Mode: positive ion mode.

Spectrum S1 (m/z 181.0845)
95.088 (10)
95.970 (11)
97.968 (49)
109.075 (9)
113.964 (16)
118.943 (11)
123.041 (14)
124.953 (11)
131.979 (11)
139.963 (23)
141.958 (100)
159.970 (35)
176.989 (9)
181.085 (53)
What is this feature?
Reads as inorganic or metal-containing ion. (p = 0.80). RT 0.5 min.

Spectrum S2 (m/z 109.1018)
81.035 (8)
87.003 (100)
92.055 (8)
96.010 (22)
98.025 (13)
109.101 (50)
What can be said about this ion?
Best ion formula, uncertain: C8H13+. May be an in-source fragment. Some main peaks are unassigned, so the spectrum may be mixed. RT 0.5 min.

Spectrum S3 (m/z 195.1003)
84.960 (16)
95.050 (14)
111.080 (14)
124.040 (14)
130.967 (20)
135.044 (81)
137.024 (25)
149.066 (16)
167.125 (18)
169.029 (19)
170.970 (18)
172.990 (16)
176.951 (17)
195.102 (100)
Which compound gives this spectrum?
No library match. Formula: undetermined. Small ions: 124.040 C6H6NO2+. RT 0.9 min.

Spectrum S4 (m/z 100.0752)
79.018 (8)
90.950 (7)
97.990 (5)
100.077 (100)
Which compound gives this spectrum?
Best ion formula, uncertain: C5H10NO+. A better scan would help confirm this. RT 1.0 min.

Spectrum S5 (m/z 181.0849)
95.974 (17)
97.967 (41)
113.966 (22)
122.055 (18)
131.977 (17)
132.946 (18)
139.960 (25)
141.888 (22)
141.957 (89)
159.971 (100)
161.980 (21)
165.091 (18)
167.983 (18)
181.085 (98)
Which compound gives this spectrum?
Best ion formula, uncertain: C10H13O3+. The call may need more than this one scan. Some main peaks are unassigned, so the spectrum may be mixed. RT 1.0 min.

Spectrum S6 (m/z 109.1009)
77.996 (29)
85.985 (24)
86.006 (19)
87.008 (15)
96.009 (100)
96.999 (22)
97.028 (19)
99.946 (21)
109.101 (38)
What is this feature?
Best ion formula, uncertain: C8H13+. May be an in-source fragment. Some main peaks are unassigned, so the spectrum may be mixed. RT 1.1 min.

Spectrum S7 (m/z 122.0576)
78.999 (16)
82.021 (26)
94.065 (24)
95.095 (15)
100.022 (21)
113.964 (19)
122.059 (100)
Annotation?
Best ion formula, uncertain: C5H9NNaO+. This ion alone may not settle the call. RT 1.1 min.

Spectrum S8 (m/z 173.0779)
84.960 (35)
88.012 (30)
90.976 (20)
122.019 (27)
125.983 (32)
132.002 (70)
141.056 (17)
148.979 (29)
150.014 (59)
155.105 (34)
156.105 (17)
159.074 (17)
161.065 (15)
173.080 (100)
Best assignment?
Best ion formula, uncertain: C6H14NaO4+. The call may need more than this one scan. Some main peaks are unassigned, so the spectrum may be mixed. RT 1.1 min.

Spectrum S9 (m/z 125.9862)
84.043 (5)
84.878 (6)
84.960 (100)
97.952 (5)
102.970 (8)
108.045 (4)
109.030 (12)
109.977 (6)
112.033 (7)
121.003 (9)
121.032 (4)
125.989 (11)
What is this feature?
Reads as calcium adduct ion (CaC3H4NO2+). (p = 0.65). RT 2.9 min.

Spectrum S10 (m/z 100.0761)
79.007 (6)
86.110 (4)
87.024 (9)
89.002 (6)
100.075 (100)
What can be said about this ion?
Best ion formula, uncertain: C5H10NO+. This ion alone may not settle the call. RT 3.4 min.

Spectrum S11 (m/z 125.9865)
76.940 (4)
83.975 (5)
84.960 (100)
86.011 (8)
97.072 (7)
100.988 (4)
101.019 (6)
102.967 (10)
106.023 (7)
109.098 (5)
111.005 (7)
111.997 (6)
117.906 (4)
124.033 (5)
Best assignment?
Reads as inorganic or metal-containing ion. (p = 0.80). RT 3.4 min.

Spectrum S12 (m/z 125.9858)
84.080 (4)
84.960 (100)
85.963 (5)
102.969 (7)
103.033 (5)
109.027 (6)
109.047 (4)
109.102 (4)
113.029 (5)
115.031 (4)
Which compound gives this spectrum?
Reads as calcium adduct ion (CaC3H4NO2+). (p = 0.65). RT 4.7 min.

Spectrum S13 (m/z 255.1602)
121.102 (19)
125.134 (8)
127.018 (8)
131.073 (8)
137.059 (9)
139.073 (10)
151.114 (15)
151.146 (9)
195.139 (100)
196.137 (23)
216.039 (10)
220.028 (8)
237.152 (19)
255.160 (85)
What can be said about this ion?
Best ion formula, uncertain: C14H23O4+. A better scan would help confirm this. RT 4.8 min.

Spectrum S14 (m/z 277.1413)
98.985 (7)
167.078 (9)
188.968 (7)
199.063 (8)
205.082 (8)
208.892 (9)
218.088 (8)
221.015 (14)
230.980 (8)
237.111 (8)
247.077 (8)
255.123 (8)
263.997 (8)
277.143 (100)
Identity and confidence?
Best ion formula, uncertain: C14H22NaO4+. This ion alone may not settle the call. RT 4.8 min.

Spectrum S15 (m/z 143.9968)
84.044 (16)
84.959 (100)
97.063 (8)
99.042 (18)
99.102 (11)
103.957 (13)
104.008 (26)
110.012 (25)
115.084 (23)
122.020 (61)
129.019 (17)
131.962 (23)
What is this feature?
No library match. Formula: undetermined. RT 5.2 min.

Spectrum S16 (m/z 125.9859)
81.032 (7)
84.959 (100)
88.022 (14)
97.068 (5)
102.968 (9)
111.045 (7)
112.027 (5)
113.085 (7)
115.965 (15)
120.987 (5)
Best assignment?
Reads as inorganic or metal-containing ion. A better scan would help confirm this. (p = 0.73). RT 5.3 min.

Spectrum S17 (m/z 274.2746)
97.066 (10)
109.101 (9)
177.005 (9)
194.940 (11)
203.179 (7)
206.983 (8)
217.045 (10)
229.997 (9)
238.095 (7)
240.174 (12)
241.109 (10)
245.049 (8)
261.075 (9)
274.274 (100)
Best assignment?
Best ion formula, uncertain: C16H36NO2+. RT 5.4 min.

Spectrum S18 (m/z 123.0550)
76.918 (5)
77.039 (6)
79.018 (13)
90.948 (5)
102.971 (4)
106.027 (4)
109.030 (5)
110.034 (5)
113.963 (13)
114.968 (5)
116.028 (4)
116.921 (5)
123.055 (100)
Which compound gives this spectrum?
C6H7N2O+; most likely C6H6N2O as [M+H]+. No structure assigned. RT 5.7 min.

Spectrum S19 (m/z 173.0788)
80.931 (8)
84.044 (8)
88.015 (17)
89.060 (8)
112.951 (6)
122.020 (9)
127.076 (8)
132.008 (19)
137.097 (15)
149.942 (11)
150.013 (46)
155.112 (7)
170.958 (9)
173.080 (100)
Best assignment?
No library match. Formula: undetermined. Small ions: 89.060 C4H9O2+. RT 6.2 min.

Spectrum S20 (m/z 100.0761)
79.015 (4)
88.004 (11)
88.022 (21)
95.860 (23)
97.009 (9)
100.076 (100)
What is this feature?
Best ion formula, uncertain: C5H10NO+. This ion alone may not settle the call. RT 7.3 min.

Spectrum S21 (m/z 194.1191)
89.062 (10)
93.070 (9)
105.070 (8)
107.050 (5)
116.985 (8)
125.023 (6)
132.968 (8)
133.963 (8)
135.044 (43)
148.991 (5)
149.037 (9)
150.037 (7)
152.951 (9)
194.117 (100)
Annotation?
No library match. Formula: undetermined. Small ions: 107.050 C7H7O+, 105.070 C8H9+, 93.070 C7H9+. RT 8.9 min.

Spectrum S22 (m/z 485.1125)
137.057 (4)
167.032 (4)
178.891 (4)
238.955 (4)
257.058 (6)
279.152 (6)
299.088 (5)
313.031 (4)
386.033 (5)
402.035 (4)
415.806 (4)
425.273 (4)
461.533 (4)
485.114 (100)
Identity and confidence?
The ion is C23H21F3N2NaO3S+. This ion alone may not settle the call. RT 9.0 min.

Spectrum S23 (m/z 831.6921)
80.946 (7)
125.001 (8)
143.058 (7) <C2H12N2O3P+>
184.072 (100) <C5H15NO4P+>
197.080 (7) <C10H13O4+>
250.895 (7)
264.270 (10) <C18H34N+>
287.995 (9)
367.194 (10)
506.865 (8)
539.574 (9) <C36H75O2+>
694.986 (8)
829.730 (7)
831.681 (34)
What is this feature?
Best ion formula, uncertain: C47H96N2O7P+. RT 9.8 min.

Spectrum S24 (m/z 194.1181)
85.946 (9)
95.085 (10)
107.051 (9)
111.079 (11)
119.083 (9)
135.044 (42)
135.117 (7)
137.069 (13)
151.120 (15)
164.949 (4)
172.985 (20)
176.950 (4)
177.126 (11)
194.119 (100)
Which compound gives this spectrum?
Best ion formula, uncertain: C11H16NO2+. RT 10.0 min.

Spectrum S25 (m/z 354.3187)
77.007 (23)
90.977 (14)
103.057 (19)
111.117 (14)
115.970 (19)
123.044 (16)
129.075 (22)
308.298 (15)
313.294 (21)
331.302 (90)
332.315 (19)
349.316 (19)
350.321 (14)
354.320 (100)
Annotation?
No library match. Formula: undetermined. Small ions: 123.044 C7H7O2+, 111.117 C8H15+. RT 10.3 min.

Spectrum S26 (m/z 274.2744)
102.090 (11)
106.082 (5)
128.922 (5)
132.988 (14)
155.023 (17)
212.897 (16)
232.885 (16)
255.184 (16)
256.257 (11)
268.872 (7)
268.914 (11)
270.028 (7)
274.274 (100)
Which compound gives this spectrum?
Best ion formula, uncertain: C16H36NO2+. RT 10.3 min.

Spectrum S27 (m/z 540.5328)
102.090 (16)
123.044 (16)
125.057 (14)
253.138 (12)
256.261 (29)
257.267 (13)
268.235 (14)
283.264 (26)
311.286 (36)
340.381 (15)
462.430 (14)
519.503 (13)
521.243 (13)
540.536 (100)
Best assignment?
Best ion formula, uncertain: C34H70NO3+. A better scan would help confirm this. RT 10.4 min.

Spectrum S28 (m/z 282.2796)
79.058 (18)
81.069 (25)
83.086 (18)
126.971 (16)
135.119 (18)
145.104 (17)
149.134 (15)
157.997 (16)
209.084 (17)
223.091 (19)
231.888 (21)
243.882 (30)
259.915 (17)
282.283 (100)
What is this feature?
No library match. Formula: undetermined. Small ions: 83.086 C6H11+, 81.069 C6H9+. RT 10.4 min.

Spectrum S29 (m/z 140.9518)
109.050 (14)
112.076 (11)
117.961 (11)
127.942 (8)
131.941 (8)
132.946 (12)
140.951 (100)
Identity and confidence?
Reads as inorganic or metal-containing ion. (p = 0.65). RT 10.4 min.

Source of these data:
Organism or sample type: Citrus sinensis
Acquired on: maXis 4G
Preparation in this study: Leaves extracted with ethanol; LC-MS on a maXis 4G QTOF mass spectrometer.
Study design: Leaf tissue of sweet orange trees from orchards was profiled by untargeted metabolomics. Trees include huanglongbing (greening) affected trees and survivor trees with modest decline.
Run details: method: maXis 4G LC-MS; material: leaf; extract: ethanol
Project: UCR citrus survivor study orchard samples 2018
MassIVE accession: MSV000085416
